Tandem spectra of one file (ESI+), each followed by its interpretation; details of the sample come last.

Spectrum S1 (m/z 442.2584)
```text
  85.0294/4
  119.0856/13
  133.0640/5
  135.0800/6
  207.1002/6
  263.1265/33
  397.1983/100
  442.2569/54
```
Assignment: Tentative composition C26H36NO5+. This ion alone may not settle the call. tR 1.2 min.
Fragment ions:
- 85.0294 C4H5O2+
- 119.0856 C9H11+
- 133.0640 C9H9O+
- 135.0800 C9H11O+
- 207.1002 C12H15O3+
- 263.1265 C15H19O4+
- 397.1983 C24H29O5+ (C2H7N lost)
- 442.2569 C26H36NO5+ (precursor)

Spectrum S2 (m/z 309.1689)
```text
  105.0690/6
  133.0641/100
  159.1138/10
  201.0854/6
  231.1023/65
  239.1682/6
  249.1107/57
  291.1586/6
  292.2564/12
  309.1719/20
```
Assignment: Ion C17H25O5+, likely [M+H]+ of C17H24O5; structure open. tR 1.2 min.
Fragment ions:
- 105.0690 C8H9+
- 133.0641 C9H9O+
- 231.1023 C14H15O3+ (C3H10O2 lost)
- 249.1107 C14H17O4+ (C3H8O lost)
- 291.1586 C17H23O4+ (H2O lost)
- 309.1719 C17H25O5+ (precursor)

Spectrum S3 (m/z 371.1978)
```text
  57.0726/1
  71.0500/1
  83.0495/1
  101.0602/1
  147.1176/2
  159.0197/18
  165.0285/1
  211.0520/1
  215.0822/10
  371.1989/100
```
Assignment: Reads as metal adduct ion. tR 1.2 min.

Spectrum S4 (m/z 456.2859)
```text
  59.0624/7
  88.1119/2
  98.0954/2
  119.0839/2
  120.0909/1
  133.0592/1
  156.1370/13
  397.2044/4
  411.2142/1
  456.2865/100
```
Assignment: Small ions: 98.0954 C6H12N+, 88.1119 C5H14N+. Formula: undetermined. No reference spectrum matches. tR 1.2 min.

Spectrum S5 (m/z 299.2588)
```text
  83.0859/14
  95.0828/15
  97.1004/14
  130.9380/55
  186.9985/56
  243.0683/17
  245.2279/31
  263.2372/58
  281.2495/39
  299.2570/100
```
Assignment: Tentative composition C18H35O3+. A better scan would help confirm this. tR 1.3 min.

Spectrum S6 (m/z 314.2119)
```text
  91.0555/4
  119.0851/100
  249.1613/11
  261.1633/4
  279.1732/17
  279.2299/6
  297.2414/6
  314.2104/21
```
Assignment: Ion C20H28NO2+, likely [M+NH4]+ of C20H24O2; structure open. tR 1.3 min.
Fragment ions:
- 119.0851 C9H11+
- 261.1633 C20H21+ (2 H2O + NH3 lost)
- 279.1732 C20H23O+ (H2O + NH3 lost)
- 314.2104 C20H28NO2+ (precursor)

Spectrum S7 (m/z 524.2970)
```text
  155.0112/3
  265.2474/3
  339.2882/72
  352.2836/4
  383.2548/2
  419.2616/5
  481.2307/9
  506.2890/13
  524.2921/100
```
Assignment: Precursor loses H2O to 506.2890. Formula: undetermined. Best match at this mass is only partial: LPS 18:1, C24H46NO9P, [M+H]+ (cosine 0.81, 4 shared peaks). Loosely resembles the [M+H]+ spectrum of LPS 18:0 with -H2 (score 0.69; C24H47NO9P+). tR 1.3 min.

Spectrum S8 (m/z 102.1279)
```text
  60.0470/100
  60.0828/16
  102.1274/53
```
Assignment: Tentative composition C6H16N+. tR 1.3 min.

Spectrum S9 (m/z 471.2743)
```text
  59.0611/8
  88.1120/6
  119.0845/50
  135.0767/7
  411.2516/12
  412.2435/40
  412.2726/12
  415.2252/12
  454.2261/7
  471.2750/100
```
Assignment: Tentative composition C28H39O6+. This ion alone may not settle the call. tR 1.3 min.

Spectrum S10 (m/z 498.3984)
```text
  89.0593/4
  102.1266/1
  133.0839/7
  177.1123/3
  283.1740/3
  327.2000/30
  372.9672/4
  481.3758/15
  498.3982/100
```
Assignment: Ion C25H56NO8+, likely [M+NH4]+ of C25H52O8; structure open. Class: Organooxygen compounds. tR 1.3 min.
Chance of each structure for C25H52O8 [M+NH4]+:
- CCCCCCCCCCCOCCOCCOCCOCCOCCOCCOCCO 0.30
- CCCCCCCCCC(C)OCCOCCOCCOCCOCCOCCOCCO (in silico) 0.06
- something else 0.64
Fragment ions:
- 89.0593 C4H9O2+
- 177.1123 C8H17O4+
- 283.1740 C12H27O7+
- 327.2000 C14H31O8+
- 481.3758 C25H53O8+ (NH3 lost)
- 498.3982 C25H56NO8+ (precursor)

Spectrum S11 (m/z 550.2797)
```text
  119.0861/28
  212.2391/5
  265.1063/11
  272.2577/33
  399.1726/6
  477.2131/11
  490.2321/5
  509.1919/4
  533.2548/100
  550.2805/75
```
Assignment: Tentative composition C32H40NO7+. tR 1.3 min.
Fragment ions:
- 119.0861 C9H11+
- 265.1063 C14H17O5+
- 477.2131 C28H31NO6+•
- 533.2548 C32H37O7+ (NH3 lost)
- 550.2805 C32H40NO7+ (precursor)

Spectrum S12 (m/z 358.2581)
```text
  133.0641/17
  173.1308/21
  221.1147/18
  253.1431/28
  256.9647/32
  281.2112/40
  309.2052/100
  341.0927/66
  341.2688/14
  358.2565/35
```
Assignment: Tentative composition C19H36NO5+. tR 1.4 min.
Fragment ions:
- 133.0641 C9H9O+
- 281.2112 C17H29O3+ (C2H7NO2 lost)
- 309.2052 C18H29O4+ (CH7NO lost)
- 358.2565 C19H36NO5+ (precursor)

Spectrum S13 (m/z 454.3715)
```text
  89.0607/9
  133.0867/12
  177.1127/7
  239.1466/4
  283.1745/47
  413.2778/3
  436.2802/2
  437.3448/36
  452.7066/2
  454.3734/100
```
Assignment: [M+NH4]+ of C23H48O7; a weak lead is CCCCCCCCCCCOCCOCCOCCOCCOCCOCCO or something close to it. Class: Organooxygen compounds. tR 1.4 min.
Chance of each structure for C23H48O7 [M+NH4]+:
- CCCCCCCCCCCOCCOCCOCCOCCOCCOCCO 0.39
- CCCCCCCCCC(C)OCCOCCOCCOCCOCCOCCO (in silico) 0.03
- something else 0.58
Fragment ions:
- 89.0607 C4H9O2+
- 133.0867 C6H13O3+
- 177.1127 C8H17O4+
- 283.1745 C12H27O7+
- 437.3448 C23H49O7+ (NH3 lost)
- 454.3734 C23H52NO7+ (precursor)

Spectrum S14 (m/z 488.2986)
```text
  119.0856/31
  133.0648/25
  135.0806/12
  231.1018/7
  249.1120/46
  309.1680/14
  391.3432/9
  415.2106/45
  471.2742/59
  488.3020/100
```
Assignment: Tentative composition C28H42NO6+. tR 1.4 min.
Fragment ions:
- 119.0856 C9H11+
- 133.0648 C9H9O+
- 135.0806 C9H11O+
- 231.1018 C14H15O3+
- 249.1120 C14H17O4+
- 309.1680 C17H25O5+
- 415.2106 C24H31O6+ (C4H11N lost)
- 471.2742 C28H39O6+ (NH3 lost)
- 488.3020 C28H42NO6+ (precursor)

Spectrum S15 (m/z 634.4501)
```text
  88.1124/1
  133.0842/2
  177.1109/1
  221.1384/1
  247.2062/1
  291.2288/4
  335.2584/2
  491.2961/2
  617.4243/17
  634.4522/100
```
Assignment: [M+NH4]+ of C33H60O10; best candidate, uncertain: Nonoxynol-9, CCCCCCCCCc1ccc(OCCOCCOCCOCCOCCOCCOCCOCCOCCO)cc1. Class: Phenol ethers. tR 1.4 min.
Chance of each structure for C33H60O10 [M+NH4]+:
- Nonoxynol-9, CCCCCCCCCc1ccc(OCCOCCOCCOCCOCCOCCOCCOCCOCCO)cc1 0.55
- CCC(C)CCC(CC)c1ccc(OCCOCCOCCOCCOCCOCCOCCOCCOCCO)cc1 0.07
- CCC(C)CC(C)(CC)c1ccc(OCCOCCOCCOCCOCCOCCOCCOCCOCCO)cc1 0.06
- CCCCCCC(C)(C)c1ccc(OCCOCCOCCOCCOCCOCCOCCOCCOCCO)cc1 0.04
- something else 0.28
Fragment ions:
- 177.1109 C8H17O4+
- 221.1384 C10H21O5+
- 247.2062 C17H27O+
- 335.2584 C21H35O3+
- 617.4243 C33H61O10+ (NH3 lost)
- 634.4522 C33H64NO10+ (precursor)

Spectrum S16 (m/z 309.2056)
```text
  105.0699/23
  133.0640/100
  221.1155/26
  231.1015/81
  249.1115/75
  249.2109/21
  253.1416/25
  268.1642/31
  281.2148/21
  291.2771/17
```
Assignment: Tentative composition C18H29O4+. tR 1.4 min.

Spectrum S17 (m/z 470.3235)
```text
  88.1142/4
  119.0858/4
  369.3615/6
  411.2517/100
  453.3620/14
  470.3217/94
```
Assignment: Precursor loses C3H9N to 411.2517. Candidate ion formulas, none certain: C29H44NO4+ (39% of fragment height). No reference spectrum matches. tR 1.4 min.

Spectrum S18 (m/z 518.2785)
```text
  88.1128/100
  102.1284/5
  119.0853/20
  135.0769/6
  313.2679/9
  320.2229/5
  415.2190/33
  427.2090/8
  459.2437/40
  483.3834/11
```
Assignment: Small ions: 119.0853 C9H11+, 88.1128 C5H14N+. Formula: undetermined. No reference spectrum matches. tR 1.4 min.

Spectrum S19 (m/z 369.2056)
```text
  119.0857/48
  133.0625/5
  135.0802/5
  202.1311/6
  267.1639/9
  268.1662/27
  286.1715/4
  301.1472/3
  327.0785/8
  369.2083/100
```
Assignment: Tentative composition C23H29O4+. A better scan would help confirm this. tR 1.4 min.
Fragment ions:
- 119.0857 C9H11+
- 135.0802 C9H11O+
- 268.1662 C15H24O4+•
- 369.2083 C23H29O4+ (precursor)

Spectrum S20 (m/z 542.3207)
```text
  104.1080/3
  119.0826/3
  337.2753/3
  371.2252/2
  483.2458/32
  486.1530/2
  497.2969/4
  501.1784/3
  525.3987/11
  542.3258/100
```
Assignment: Precursor loses C3H9N to 483.2458. Small ions: 104.1080 C5H14NO+. Formula: undetermined. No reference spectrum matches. tR 1.5 min.

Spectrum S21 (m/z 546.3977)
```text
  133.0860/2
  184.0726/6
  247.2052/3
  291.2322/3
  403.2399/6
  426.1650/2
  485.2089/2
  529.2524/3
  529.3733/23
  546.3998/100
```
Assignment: Ion C29H56NO8+, likely [M+NH4]+ of C29H52O8; structure open. Class: Benzene and substituted derivatives. A better scan would help confirm this. tR 1.5 min.
Chance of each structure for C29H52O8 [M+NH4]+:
- CCCCCCC(C)(C)c1ccc(OCCOCCOCCOCCOCCOCCOCCO)cc1 0.28
- CCCCCCCCCc1ccc(OCCOCCOCCOCCOCCOCCOCCO)cc1 0.13
- CCC(C)CCC(CC)c1ccc(OCCOCCOCCOCCOCCOCCOCCO)cc1 0.04
- CC(C)CCCCCCc1ccc(OCCOCCOCCOCCOCCOCCOCCO)cc1 0.04
- something else 0.51
Fragment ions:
- 184.0726 C9H12O4+•
- 247.2052 C17H27O+
- 291.2322 C19H31O2+
- 529.3733 C29H53O8+ (NH3 lost)
- 546.3998 C29H56NO8+ (precursor)

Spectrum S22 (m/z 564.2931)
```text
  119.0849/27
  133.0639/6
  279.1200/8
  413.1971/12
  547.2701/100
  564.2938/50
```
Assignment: Tentative composition C33H42NO7+. tR 1.5 min.
Fragment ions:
- 119.0849 C9H11+
- 133.0639 C9H9O+
- 413.1971 C24H29O6+
- 547.2701 C33H39O7+ (NH3 lost)
- 564.2938 C33H42NO7+ (precursor)

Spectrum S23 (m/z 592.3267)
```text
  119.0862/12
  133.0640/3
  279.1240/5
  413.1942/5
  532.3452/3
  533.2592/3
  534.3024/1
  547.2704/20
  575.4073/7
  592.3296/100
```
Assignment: Precursor loses C2H7N to 547.2704. Small ions: 119.0862 C9H11+. Formula: undetermined. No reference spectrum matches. tR 1.5 min.

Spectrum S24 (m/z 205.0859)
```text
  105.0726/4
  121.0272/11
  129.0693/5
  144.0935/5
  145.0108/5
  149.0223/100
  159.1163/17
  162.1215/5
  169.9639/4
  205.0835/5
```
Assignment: [M+H-H2O]+ of C12H14O4; best candidate, uncertain: Monobutyl phthalate, CCCCOC(=O)c1ccccc1C(=O)O. Class: Benzene and substituted derivatives. A better scan would help confirm this. tR 1.5 min.
Chance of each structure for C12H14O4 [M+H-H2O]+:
- Monobutyl phthalate, CCCCOC(=O)c1ccccc1C(=O)O 0.53
- something else 0.47
Fragment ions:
- 121.0272 C7H5O2+ (C5H8O lost)
- 129.0693 C10H9+ (C2H4O3 lost)
- 149.0223 C8H5O3+ (C4H8 lost)
- 205.0835 C12H13O3+ (precursor)

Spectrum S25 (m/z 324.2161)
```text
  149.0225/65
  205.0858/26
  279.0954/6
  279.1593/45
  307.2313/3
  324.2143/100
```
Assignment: Ion C18H30NO4+, likely [M+NH4]+ of C18H26O4; structure open. Class: Benzene and substituted derivatives. A better scan would help confirm this. tR 1.5 min.
Chance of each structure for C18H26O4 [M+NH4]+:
- 1-O-butyl 4-O-hexyl benzene-1,4-dicarboxylate, CCCCCCOC(=O)c1ccc(C(=O)OCCCC)cc1 0.09
- 1-O-butyl 2-O-hexyl benzene-1,2-dicarboxylate, CCCCCCOC(=O)c1ccccc1C(=O)OCCCC 0.05
- 1-O-butyl 3-O-hexyl benzene-1,3-dicarboxylate, CCCCCCOC(=O)c1cccc(C(=O)OCCCC)c1 0.03
- something else 0.83
Fragment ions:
- 149.0225 C8H5O3+
- 279.1593 C16H23O4+ (C2H7N lost)
- 324.2143 C18H30NO4+ (precursor)

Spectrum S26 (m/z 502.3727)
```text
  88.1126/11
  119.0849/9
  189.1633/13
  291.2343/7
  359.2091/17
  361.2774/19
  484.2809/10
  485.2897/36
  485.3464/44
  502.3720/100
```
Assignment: The ion is C27H52NO7+. tR 1.5 min.

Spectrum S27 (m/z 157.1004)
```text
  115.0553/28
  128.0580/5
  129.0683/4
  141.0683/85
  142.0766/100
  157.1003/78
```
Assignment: The ion is C12H13+. A better scan would help confirm this. tR 1.5 min.

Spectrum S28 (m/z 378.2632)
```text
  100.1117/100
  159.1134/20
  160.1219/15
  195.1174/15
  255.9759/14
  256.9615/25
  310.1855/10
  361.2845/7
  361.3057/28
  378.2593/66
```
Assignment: Tentative composition C22H36NO4+. tR 1.5 min.
Fragment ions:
- 100.1117 C6H14N+
- 195.1174 C15H15+
- 378.2593 C22H36NO4+ (precursor)

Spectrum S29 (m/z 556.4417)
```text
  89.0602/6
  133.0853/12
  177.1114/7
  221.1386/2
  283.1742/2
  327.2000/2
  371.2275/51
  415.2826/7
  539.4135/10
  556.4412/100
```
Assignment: [M+NH4]+ of C28H58O9; probably Octaethylene glycol monododecyl ether, CCCCCCCCCCCCOCCOCCOCCOCCOCCOCCOCCOCCO or a near isomer. Class: Organooxygen compounds. tR 1.6 min.
Chance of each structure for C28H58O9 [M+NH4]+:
- Octaethylene glycol monododecyl ether, CCCCCCCCCCCCOCCOCCOCCOCCOCCOCCOCCOCCO 0.71
- something else 0.29
Fragment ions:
- 89.0602 C4H9O2+
- 133.0853 C6H13O3+
- 177.1114 C8H17O4+
- 221.1386 C10H21O5+
- 327.2000 C14H31O8+
- 371.2275 C16H35O9+
- 539.4135 C28H59O9+ (NH3 lost)
- 556.4412 C28H62NO9+ (precursor)

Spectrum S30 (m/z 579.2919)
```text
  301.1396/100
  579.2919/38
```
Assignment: Tentative composition C32H44NaO8+. tR 1.6 min.
Fragment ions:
- 301.1396 C16H22NaO4+
- 579.2919 C32H44NaO8+ (precursor)

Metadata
Source: Mus musculus
Strain: C57BL/6
Treatment: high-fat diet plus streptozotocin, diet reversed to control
Time: 24 weeks of age
Material: sciatic nerve
Data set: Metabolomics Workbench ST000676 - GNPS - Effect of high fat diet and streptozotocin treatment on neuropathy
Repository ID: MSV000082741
